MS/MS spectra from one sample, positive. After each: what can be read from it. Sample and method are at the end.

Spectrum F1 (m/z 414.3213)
85.102 = 19 [C6H13+], 89.060 = 54, 93.070 = 12 [C7H9+], 121.065 = 75 [C8H9O+],
133.086 = 27, 165.091 = 51 [C10H13O2+], 209.117 = 12 [C12H17O3+], 271.154 = 100 [C14H23O5+],
291.232 = 8, 397.295 = 11 [C23H41O5+]
Ion C23H44NO5+, likely [M+NH4]+ of C23H40O5; structure open. Estimated probability 1.00. Eluted at 10.7 min.
Structure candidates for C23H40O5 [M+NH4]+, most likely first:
  CCCCCCC(C)(C)c1ccc(OCCOCCOCCOCCO)cc1, p=30%
  other, p=70%

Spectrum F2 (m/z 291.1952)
107.086 = 14 [C8H11+], 147.044 = 79 [C9H7O2+], 157.101 = 13 [C12H13+], 171.117 = 19 [C13H15+],
179.071 = 45 [C10H11O3+], 197.132 = 12, 203.107 = 100 [C13H15O2+], 235.133 = 47 [C14H19O3+],
255.175 = 23 [C18H23O+], 259.169 = 47 [C17H23O2+]
[M+H]+ of C18H26O3; a weak lead is COC(=O)C=Cc1cc(C(C)(C)C)c(O)c(C(C)(C)C)c1 or something close to it. Estimated probability 0.51. Eluted at 10.7 min.
Structure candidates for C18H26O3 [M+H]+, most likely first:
  COC(=O)C=Cc1cc(C(C)(C)C)c(O)c(C(C)(C)C)c1, p=27%
  COC(=O)C=Cc1cc(C(C)(C)C)cc(C(C)(C)C)c1O, p=3%
  other, p=70%

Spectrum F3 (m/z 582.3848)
81.034 = 75 [C5H5O+], 81.070 = 19 [C6H9+], 95.086 = 26 [C7H11+], 97.029 = 15 [C5H5O2+],
109.029 = 16 [C6H5O2+], 109.102 = 18 [C8H13+], 127.039 = 23 [C6H7O3+], 187.060 = 100 [C8H11O5+],
239.237 = 38 [C16H31O+], 425.290 = 46
[M+NH4]+ of C28H52O11; a weak lead is CCCCCCCCCCCCCCCC(=O)OC1C(O)C(COC(C)=O)OC(OCC(O)C(O)CO)C1O or something close to it. Estimated probability 0.51. Eluted at 10.7 min.

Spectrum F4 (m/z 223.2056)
107.086 = 18 [C8H11+], 125.097 = 21 [C8H13O+], 139.112 = 19 [C9H15O+], 149.024 = 45,
153.128 = 16 [C10H17O+], 163.111 = 21, 167.107 = 18, 181.101 = 15,
208.125 = 19, 223.206 = 100 [C15H27O+ precursor]
Ion C15H27O+, likely [M+H]+ of C15H26O; structure open. Estimated probability 0.84. Eluted at 10.8 min.

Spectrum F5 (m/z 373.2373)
88.076 = 4, 95.086 = 4 [C7H11+], 109.101 = 4 [C8H13+], 121.101 = 4 [C9H13+],
173.096 = 4 [C12H13O+], 201.091 = 5 [C13H13O2+], 229.086 = 4 [C14H13O3+], 261.112 = 26,
317.175 = 70 [C19H25O4+], 373.238 = 100 [C23H33O4+ precursor]
Tentative composition C23H33O4+. Estimated probability 0.58. Eluted at 10.8 min.

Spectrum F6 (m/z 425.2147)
81.071 = 27 [C6H9+], 89.060 = 100 [C4H9O2+], 107.086 = 28 [C8H11+], 109.101 = 28 [C8H13+],
133.086 = 65 [C6H13O3+], 133.101 = 28 [C10H13+], 239.149 = 36 [C10H23O6+], 240.152 = 31 [C17H20O+•],
408.341 = 30, 425.218 = 64 [C20H34NaO8+ precursor]
Ion C20H34NaO8+, likely [M+Na]+ of C20H34O8; structure open. This scan alone may not settle the call. Estimated probability 0.81. Eluted at 10.8 min.

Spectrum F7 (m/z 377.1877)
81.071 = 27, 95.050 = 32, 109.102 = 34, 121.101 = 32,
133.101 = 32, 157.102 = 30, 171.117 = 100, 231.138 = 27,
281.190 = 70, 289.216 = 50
Fragments with one fitting formula: 171.117 C13H15+, 157.102 C12H13+, 133.101 C10H13+, 121.101 C9H13+, 109.102 C8H13+, 95.050 C6H7O+, 81.071 C6H9+. No confident formula. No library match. Eluted at 10.8 min.

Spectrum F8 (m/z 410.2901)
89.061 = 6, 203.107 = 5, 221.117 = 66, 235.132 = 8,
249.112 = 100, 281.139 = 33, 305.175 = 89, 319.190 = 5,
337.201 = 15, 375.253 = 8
Ion C23H40NO5+, likely [M+NH4]+ of C23H36O5; structure open. Much of the strong signal is not assigned to this ion. Eluted at 10.8 min.

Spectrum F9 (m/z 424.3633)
85.102 = 11 [C6H13+], 89.060 = 100, 95.086 = 5 [C7H11+], 97.102 = 5 [C7H13+],
109.102 = 8 [C8H13+], 133.086 = 68, 151.097 = 6 [C6H15O4+], 177.113 = 10,
239.149 = 45 [C10H23O6+], 407.340 = 10
Likely Laureth-5, CCCCCCCCCCCCOCCOCCOCCOCCOCCO or a close isomer (C22H46O6, [M+NH4]+). Likely class: Organooxygen compounds. Estimated probability 0.79. Eluted at 10.8 min.
Structure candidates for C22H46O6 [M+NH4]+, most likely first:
  Laureth-5, CCCCCCCCCCCCOCCOCCOCCOCCOCCO, p=79%
  other, p=21%

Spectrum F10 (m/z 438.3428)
85.102 = 38 [C6H13+], 89.060 = 100 [C4H9O2+], 125.097 = 12 [C8H13O+], 133.086 = 69 [C6H13O3+],
149.023 = 12, 157.123 = 20 [C9H17O2+], 158.126 = 13, 177.112 = 14 [C8H17O4+],
239.149 = 44 [C10H23O6+], 421.353 = 37
Ion C22H48NO7+, likely [M+NH4]+ of C22H44O7; structure open. Estimated probability 0.88. Eluted at 10.8 min.
Structure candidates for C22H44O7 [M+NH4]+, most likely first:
  3,6,9,12,15-Pentaoxaheptacosanoicacid, CCCCCCCCCCCCOCCOCCOCCOCCOCC(=O)O, p=30%
  CCCCCCCCCCCCOC(=O)COCCOCCOCCOCCO (in silico), p=3%
  other, p=67%

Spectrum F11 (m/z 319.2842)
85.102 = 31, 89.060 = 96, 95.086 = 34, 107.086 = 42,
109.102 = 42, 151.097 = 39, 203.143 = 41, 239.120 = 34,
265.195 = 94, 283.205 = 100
Tentative composition C18H39O4+. Eluted at 10.8 min.

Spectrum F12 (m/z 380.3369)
85.102 = 13 [C6H13+], 89.060 = 100, 95.086 = 1, 107.071 = 10 [C4H11O3+],
119.086 = 1, 133.086 = 56, 151.097 = 11 [C6H15O4+], 177.112 = 10,
195.123 = 96 [C8H19O5+], 363.310 = 10
[M+NH4]+ of C20H42O5; a weak lead is 3,6,9,12-Tetraoxatetracosan-1-ol, CCCCCCCCCCCCOCCOCCOCCOCCO or something close to it. Estimated probability 0.69. Eluted at 10.8 min.
Structure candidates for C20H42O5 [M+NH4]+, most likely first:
  3,6,9,12-Tetraoxatetracosan-1-ol, CCCCCCCCCCCCOCCOCCOCCOCCO, p=69%
  2-[2-[2-(2-dodecan-2-yloxyethoxy)ethoxy]ethoxy]ethanol, CCCCCCCCCCC(C)OCCOCCOCCOCCO, p=9%
  2-[2-[2-(2-dodecan-3-yloxyethoxy)ethoxy]ethoxy]ethanol, CCCCCCCCCC(CC)OCCOCCOCCOCCO, p=6%
  other, p=16%

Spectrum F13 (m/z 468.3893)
85.102 = 16 [C6H13+], 89.060 = 100, 97.102 = 4, 117.091 = 3,
133.086 = 51, 177.112 = 14, 239.149 = 3, 257.247 = 6,
283.175 = 14, 451.363 = 18
Ion C24H54NO7+, likely [M+NH4]+ of C24H50O7; structure open. Estimated probability 0.82. Eluted at 10.9 min.
Structure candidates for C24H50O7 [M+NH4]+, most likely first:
  Hexaethylene glycol monododecyl ether, CCCCCCCCCCCCOCCOCCOCCOCCOCCOCCO, p=38%
  CCCCCCCCCCC(C)OCCOCCOCCOCCOCCOCCO (in silico), p=5%
  other, p=57%

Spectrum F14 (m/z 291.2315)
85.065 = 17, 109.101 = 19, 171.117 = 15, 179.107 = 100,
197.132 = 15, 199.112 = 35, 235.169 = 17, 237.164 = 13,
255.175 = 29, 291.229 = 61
Losses from the precursor: C4H8 to 235.169. Fragments with one fitting formula: 109.101 C8H13+, 85.065 C5H9O+. No confident formula. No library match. Eluted at 10.9 min.

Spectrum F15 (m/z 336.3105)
81.070 = 2, 83.086 = 2, 85.102 = 14 [C6H13+], 89.060 = 100,
95.086 = 2, 97.102 = 4, 107.071 = 6 [C4H11O3+], 133.086 = 32,
151.097 = 76 [C6H15O4+], 319.284 = 22
Likely Triethylene Glycol Monododecyl Ether, CCCCCCCCCCCCOCCOCCOCCO or a close isomer (C18H38O4, [M+NH4]+). Likely class: Organooxygen compounds. Estimated probability 0.72. Eluted at 10.9 min.
Structure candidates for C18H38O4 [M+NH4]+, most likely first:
  Triethylene Glycol Monododecyl Ether, CCCCCCCCCCCCOCCOCCOCCO, p=72%
  2-[2-[2-(10-methylundecoxy)ethoxy]ethoxy]ethanol, CC(C)CCCCCCCCCOCCOCCOCCO, p=6%
  2-[2-[2-(3-methylundecoxy)ethoxy]ethoxy]ethanol, CCCCCCCCC(C)CCOCCOCCOCCO, p=5%
  2-[2-[2-(9-methylundecoxy)ethoxy]ethoxy]ethanol, CCC(C)CCCCCCCCOCCOCCOCCO, p=4%
  2-[2-[2-(5-methylundecoxy)ethoxy]ethoxy]ethanol, CCCCCCC(C)CCCCOCCOCCOCCO, p=3%
  other, p=10%

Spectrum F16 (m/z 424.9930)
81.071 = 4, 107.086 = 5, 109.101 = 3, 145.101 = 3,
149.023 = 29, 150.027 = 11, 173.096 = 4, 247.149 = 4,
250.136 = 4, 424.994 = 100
Fragments with one fitting formula: 149.023 C8H5O3+, 107.086 C8H11+, 81.071 C6H9+. Commonly read as 149.023 (phthalate), though other structures fit. No confident formula. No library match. Eluted at 11.0 min.

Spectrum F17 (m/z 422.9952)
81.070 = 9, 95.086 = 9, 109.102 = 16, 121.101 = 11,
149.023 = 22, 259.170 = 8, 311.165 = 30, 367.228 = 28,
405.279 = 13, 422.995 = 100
Fragments with one fitting formula: 149.023 C8H5O3+, 121.101 C9H13+, 109.102 C8H13+, 95.086 C7H11+, 81.070 C6H9+. Commonly read as 149.023 (phthalate), though other structures fit. No confident formula. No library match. Eluted at 11.0 min.

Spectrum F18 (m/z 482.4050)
85.102 = 8 [C6H13+], 89.060 = 100, 107.070 = 2, 133.086 = 61,
151.097 = 2, 177.112 = 16, 195.122 = 4 [C8H19O5+], 239.150 = 3,
283.175 = 43 [C12H27O7+], 465.378 = 7
Ion C25H56NO7+, likely [M+NH4]+ of C25H52O7; structure open. Estimated probability 0.88. Eluted at 11.0 min.
Structure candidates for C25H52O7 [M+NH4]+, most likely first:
  CCCCCCCCCCCCCOCCOCCOCCOCCOCCOCCO, p=27%
  CCCCCCCCCCCC(C)OCCOCCOCCOCCOCCOCCO (in silico), p=8%
  other, p=65%

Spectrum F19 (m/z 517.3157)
153.055 = 7 [C8H9O3+], 181.050 = 6 [C9H9O4+], 191.107 = 6 [C12H15O2+], 207.138 = 3,
209.117 = 81 [C12H17O3+], 219.101 = 3, 237.112 = 100 [C13H17O4+], 293.175 = 14,
461.253 = 15, 517.316 = 7 [C30H45O7+ precursor]
Ion C30H45O7+, likely [M+H]+ of C30H44O7; structure open. Estimated probability 0.72. Eluted at 11.0 min.

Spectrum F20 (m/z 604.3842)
85.029 = 30 [C4H5O2+], 87.045 = 35 [C4H7O2+], 177.127 = 100 [C12H17O+], 207.102 = 54 [C12H15O3+],
209.117 = 25 [C12H17O3+], 221.117 = 33 [C13H17O3+], 237.112 = 87 [C13H17O4+], 263.164 = 54 [C16H23O3+],
293.175 = 54, 311.186 = 25 [C17H27O5+]
[M+NH4]+ of C34H50O8; best candidate, uncertain: Cc1cc(CCC(=O)OCCOCCOCCOC(=O)CCc2cc(C)c(O)c(C(C)(C)C)c2)cc(C(C)(C)C)c1O. Estimated probability 0.65. Eluted at 11.0 min.
Structure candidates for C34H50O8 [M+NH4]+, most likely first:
  Cc1cc(CCC(=O)OCCOCCOCCOC(=O)CCc2cc(C)c(O)c(C(C)(C)C)c2)cc(C(C)(C)C)c1O, p=65%
  Cc1cc(CCC(=O)OCCCOCOCCOC(=O)CCc2cc(C)c(O)c(C(C)(C)C)c2)cc(C(C)(C)C)c1O, p=3%
  other, p=32%

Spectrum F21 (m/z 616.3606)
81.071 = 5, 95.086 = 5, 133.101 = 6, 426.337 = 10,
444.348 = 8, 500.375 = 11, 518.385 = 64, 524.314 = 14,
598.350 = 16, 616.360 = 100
Losses from the precursor: H3PO4 to 518.385. Fragments with one fitting formula: 133.101 C10H13+, 95.086 C7H11+, 81.071 C6H9+. No confident formula. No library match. Eluted at 11.1 min.

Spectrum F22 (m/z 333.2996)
83.086 = 6 [C6H11+], 85.102 = 66 [C6H13+], 89.060 = 100, 95.086 = 3,
97.102 = 3, 107.071 = 5 [C4H11O3+], 111.117 = 3, 117.091 = 10 [C6H13O2+],
133.086 = 14, 151.097 = 50 [C6H15O4+]
[M+H]+ of C19H40O4; a weak lead is 2-[2-(2-tridecoxyethoxy)ethoxy]ethanol, CCCCCCCCCCCCCOCCOCCOCCO or something close to it. Estimated probability 0.51. Eluted at 11.1 min.
Structure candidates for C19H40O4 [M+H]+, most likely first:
  2-[2-(2-tridecoxyethoxy)ethoxy]ethanol, CCCCCCCCCCCCCOCCOCCOCCO, p=51%
  2-[2-[2-(11-methyldodecoxy)ethoxy]ethoxy]ethanol, CC(C)CCCCCCCCCCOCCOCCOCCO, p=4%
  other, p=45%

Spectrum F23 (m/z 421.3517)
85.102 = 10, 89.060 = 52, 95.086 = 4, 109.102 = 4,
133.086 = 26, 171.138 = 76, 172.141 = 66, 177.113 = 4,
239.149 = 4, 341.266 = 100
Tentative composition C23H49O6+. Eluted at 11.1 min.

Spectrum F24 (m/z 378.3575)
85.102 = 19 [C6H13+], 89.060 = 100, 90.064 = 17, 107.071 = 12 [C4H11O3+],
117.055 = 21 [C5H9O3+], 133.086 = 35, 134.089 = 12, 151.097 = 36 [C6H15O4+],
195.123 = 12, 333.301 = 12 [C19H41O4+]
Ion C21H48NO4+, likely [M+NH4]+ of C21H44O4; structure open. Estimated probability 0.85. Eluted at 11.1 min.
Structure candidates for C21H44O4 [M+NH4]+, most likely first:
  2-[2-(2-pentadecoxyethoxy)ethoxy]ethanol, CCCCCCCCCCCCCCCOCCOCCOCCO, p=46%
  other, p=54%

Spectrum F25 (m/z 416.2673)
85.102 = 14 [C6H13+], 89.060 = 100 [C4H9O2+], 97.102 = 3, 107.071 = 6 [C4H11O3+],
133.086 = 36 [C6H13O3+], 151.097 = 90 [C6H15O4+], 233.154 = 3, 234.157 = 4,
257.247 = 4, 319.284 = 83 [C18H39O4+]
Likely 2-[2-(2-dodecoxyethoxy)ethoxy]ethyl hydrogen sulfate, CCCCCCCCCCCCOCCOCCOCCOS(=O)(=O)O or a close isomer (C18H38O7S, [M+NH4]+). Likely class: Organic sulfuric acids and derivatives. Estimated probability 0.70. Eluted at 11.1 min.
Structure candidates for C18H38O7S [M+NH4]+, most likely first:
  2-[2-(2-dodecoxyethoxy)ethoxy]ethyl hydrogen sulfate, CCCCCCCCCCCCOCCOCCOCCOS(=O)(=O)O, p=70%
  other, p=30%

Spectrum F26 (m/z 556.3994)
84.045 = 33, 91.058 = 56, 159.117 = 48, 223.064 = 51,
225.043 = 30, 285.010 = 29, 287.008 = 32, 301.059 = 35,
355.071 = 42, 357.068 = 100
Composition C34H54NO5+; not identified further. This scan alone may not settle the call. Eluted at 11.2 min.

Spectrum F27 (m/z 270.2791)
85.101 = 3 [C6H13+], 89.122 = 3, 147.067 = 11, 158.154 = 41 [C9H20NO+],
171.877 = 3, 229.120 = 8, 265.931 = 4, 270.279 = 100 [C17H36NO+ precursor]
Tentative composition C17H36NO+. This scan alone may not settle the call. Estimated probability 0.89. Eluted at 11.2 min.
Structure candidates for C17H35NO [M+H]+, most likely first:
  Capsi-amide, CC(=O)NCCCCCCCCCCCCC(C)C, p=21%
  other, p=79%

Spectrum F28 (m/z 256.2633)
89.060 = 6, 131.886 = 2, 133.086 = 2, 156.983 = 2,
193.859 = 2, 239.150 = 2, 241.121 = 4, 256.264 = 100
Composition C16H34NO+; not identified further. This scan alone may not settle the call. Eluted at 11.3 min.

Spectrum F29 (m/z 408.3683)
85.102 = 21 [C6H13+], 89.060 = 90, 107.071 = 7 [C4H11O3+], 117.091 = 4,
133.086 = 45, 151.096 = 11 [C6H15O4+], 177.112 = 10, 195.123 = 100 [C8H19O5+],
363.310 = 3, 391.342 = 7 [C22H47O5+]
[M+NH4]+ of C22H46O5; a weak lead is 2-[2-[2-(2-tetradecoxyethoxy)ethoxy]ethoxy]ethanol, CCCCCCCCCCCCCCOCCOCCOCCOCCO or something close to it. Likely class: Organooxygen compounds. Estimated probability 0.63. Eluted at 11.3 min.
Structure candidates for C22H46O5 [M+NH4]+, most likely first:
  2-[2-[2-(2-tetradecoxyethoxy)ethoxy]ethoxy]ethanol, CCCCCCCCCCCCCCOCCOCCOCCOCCO, p=63%
  other, p=37%

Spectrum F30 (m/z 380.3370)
85.102 = 17 [C6H13+], 89.060 = 100, 97.102 = 3, 107.071 = 4 [C4H11O3+],
133.086 = 42, 151.096 = 5 [C6H15O4+], 177.112 = 9, 195.123 = 30 [C8H19O5+],
257.248 = 4, 363.310 = 31
Likely 3,6,9,12-Tetraoxatetracosan-1-ol, CCCCCCCCCCCCOCCOCCOCCOCCO or a close isomer (C20H42O5, [M+NH4]+). Estimated probability 0.83. Eluted at 11.3 min.
Structure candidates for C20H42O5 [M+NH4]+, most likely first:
  3,6,9,12-Tetraoxatetracosan-1-ol, CCCCCCCCCCCCOCCOCCOCCOCCO, p=83%
  2-[2-[2-[2-(3-methylundecoxy)ethoxy]ethoxy]ethoxy]ethanol, CCCCCCCCC(C)CCOCCOCCOCCOCCO, p=6%
  other, p=11%

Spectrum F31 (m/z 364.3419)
85.102 = 15 [C6H13+], 89.060 = 88, 107.071 = 6 [C4H11O3+], 133.086 = 16,
139.042 = 9, 140.046 = 2, 151.097 = 100 [C6H15O4+], 252.170 = 2,
304.271 = 3, 332.266 = 10
[M+NH4]+ of C20H42O4; a weak lead is 2-[2-(2-tetradecoxyethoxy)ethoxy]ethanol, CCCCCCCCCCCCCCOCCOCCOCCO or something close to it. Estimated probability 0.60. Eluted at 11.3 min.
Structure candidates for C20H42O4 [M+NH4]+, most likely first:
  2-[2-(2-tetradecoxyethoxy)ethoxy]ethanol, CCCCCCCCCCCCCCOCCOCCOCCO, p=60%
  other, p=40%

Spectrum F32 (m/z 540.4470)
83.086 = 4, 85.102 = 13 [C6H13+], 89.060 = 100, 97.102 = 5 [C7H13+],
117.092 = 4 [C6H13O2+], 133.086 = 58, 177.112 = 16, 285.279 = 6 [C18H37O2+],
327.201 = 9 [C14H31O8+], 523.420 = 13
[M+NH4]+ of C28H58O8; a weak lead is CCCCCCCCCCCCCCOCCOCCOCCOCCOCCOCCOCCO or something close to it. Likely class: Organooxygen compounds. Estimated probability 0.53. Eluted at 11.3 min.
Structure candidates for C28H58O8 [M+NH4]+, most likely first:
  CCCCCCCCCCCCCCOCCOCCOCCOCCOCCOCCOCCO, p=53%
  other, p=47%

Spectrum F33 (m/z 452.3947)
83.086 = 4, 85.102 = 15 [C6H13+], 89.060 = 100, 97.102 = 5 [C7H13+],
133.086 = 51, 151.097 = 4, 177.112 = 8, 195.122 = 3,
239.149 = 17 [C10H23O6+], 435.368 = 18 [C24H51O6+]
Likely CCCCCCCCCCCCCCOCCOCCOCCOCCOCCO or a close isomer (C24H50O6, [M+NH4]+). Estimated probability 0.73. Eluted at 11.3 min.
Structure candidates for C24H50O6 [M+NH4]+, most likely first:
  CCCCCCCCCCCCCCOCCOCCOCCOCCOCCO, p=73%
  other, p=27%

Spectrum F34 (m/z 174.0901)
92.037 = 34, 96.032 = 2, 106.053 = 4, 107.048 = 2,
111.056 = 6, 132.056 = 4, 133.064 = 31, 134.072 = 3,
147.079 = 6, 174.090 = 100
Losses from the precursor: HCN to 147.079. Fragments with one fitting formula: 134.072 C7H8N3+, 132.056 C7H6N3+. No confident formula. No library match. Eluted at 11.3 min.

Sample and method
Source given for the study: environmental samples
Acquired on: Q Exactive
Preparation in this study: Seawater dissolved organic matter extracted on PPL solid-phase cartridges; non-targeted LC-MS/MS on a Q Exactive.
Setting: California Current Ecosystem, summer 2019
Extract: PPL solid-phase extraction
Material: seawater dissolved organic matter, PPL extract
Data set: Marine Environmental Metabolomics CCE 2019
